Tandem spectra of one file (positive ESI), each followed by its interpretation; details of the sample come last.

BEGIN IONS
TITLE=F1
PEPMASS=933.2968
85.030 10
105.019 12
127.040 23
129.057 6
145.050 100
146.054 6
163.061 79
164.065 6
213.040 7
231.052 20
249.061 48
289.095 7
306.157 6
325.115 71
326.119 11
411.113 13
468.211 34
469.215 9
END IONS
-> Small ions: 163.061 C6H11O5+, 127.040 C6H7O3+, 105.019 C3H5O4+. Often a marker: 163.061 (hexose oxonium); isomers are possible. RT = 5.6 min

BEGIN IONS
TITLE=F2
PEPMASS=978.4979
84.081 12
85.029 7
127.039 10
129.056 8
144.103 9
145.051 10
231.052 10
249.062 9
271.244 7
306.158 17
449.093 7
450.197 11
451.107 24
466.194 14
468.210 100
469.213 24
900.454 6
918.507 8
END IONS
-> Small ions: 145.051 C7H5N4+, 127.039 C6H7O3+, 84.081 C5H10N+. RT = 5.6 min

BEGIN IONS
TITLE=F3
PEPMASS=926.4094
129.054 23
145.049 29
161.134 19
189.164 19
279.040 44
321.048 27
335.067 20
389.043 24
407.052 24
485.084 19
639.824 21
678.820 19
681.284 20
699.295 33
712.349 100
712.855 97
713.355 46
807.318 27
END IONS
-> Unknown. RT = 5.7 min

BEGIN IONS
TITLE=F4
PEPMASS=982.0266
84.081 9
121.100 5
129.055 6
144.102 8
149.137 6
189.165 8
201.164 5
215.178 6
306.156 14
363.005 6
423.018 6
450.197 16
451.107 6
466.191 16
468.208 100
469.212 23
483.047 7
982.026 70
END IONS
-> Small ions: 144.102 C7H14NO2+, 129.055 C6H9O3+, 84.081 C5H10N+. RT = 5.7 min

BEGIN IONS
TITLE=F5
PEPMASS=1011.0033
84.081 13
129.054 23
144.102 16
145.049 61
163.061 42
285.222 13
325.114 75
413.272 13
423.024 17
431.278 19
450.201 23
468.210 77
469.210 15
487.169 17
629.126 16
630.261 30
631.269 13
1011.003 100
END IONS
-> Small ions: 84.081 C5H10N+. Often a marker: 84.081 (lysine or pipecolate immonium); isomers are possible. RT = 5.7 min

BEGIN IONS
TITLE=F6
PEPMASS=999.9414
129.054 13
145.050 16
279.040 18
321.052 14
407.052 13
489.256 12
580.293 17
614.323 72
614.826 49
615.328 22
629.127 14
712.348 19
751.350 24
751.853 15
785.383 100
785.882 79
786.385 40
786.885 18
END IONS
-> No confident match or formula. RT = 5.8 min

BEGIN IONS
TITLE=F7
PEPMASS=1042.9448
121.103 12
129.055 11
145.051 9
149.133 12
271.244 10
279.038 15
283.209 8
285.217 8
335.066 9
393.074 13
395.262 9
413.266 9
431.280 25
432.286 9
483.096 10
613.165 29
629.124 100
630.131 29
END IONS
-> Small ions: 149.133 C11H17+, 129.055 C6H9O3+. RT = 5.8 min

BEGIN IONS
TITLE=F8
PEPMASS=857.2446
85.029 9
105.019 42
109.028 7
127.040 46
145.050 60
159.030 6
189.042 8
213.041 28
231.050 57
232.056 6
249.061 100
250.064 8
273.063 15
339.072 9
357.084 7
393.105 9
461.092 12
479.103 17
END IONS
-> Small ions: 127.040 C6H7O3+, 105.019 C3H5O4+, 85.029 C4H5O2+. RT = 5.8 min

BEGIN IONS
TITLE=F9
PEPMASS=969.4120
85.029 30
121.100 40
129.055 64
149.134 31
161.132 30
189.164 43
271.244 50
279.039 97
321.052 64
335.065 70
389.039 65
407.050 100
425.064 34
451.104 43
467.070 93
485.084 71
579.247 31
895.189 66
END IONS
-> Small ions: 161.132 C12H17+, 129.055 C6H9O3+, 85.029 C4H5O2+. RT = 5.9 min

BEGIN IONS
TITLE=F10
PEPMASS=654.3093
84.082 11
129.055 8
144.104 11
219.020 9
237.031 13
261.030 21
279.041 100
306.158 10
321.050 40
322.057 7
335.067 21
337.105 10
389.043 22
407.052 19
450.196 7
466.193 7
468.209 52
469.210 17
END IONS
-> Small ions: 129.055 C6H9O3+, 84.082 C5H10N+. RT = 5.9 min

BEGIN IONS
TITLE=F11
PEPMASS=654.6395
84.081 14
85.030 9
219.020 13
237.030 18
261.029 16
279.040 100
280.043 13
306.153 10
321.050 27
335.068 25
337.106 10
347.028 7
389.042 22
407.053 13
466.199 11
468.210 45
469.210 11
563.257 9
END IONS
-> Small ions: 84.081 C5H10N+. RT = 5.9 min

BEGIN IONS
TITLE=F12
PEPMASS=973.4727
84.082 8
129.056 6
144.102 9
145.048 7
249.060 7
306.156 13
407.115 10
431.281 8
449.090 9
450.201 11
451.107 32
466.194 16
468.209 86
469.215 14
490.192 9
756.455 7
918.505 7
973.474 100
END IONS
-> Small ions: 144.102 C7H14NO2+. RT = 5.9 min

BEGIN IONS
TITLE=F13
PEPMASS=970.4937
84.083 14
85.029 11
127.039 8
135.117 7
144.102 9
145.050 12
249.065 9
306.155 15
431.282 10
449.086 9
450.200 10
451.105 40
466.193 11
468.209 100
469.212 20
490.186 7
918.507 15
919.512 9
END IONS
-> Small ions: 144.102 C7H14NO2+, 135.117 C10H15+, 85.029 C4H5O2+. RT = 6.0 min

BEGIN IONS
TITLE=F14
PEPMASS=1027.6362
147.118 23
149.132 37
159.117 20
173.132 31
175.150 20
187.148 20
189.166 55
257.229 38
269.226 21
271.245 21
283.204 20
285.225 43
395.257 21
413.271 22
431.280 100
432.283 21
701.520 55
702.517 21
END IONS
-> Small ions: 173.132 C13H17+, 159.117 C12H15+, 147.118 C11H15+. RT = 6.0 min

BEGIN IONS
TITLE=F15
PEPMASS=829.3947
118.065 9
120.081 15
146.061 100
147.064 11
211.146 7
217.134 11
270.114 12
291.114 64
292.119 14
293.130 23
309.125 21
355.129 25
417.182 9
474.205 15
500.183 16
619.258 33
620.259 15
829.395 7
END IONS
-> Small ions: 120.081 C8H10N+, 118.065 C8H8N+. Often a marker: 120.081 (phenylalanine immonium); isomers are possible. RT = 6.0 min

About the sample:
Source given for the study: food metagenome
Mass spectrometer: maXis
Sample: material: Pepper_sweet_red_raw
Title: Qemistree Food data set with inputs
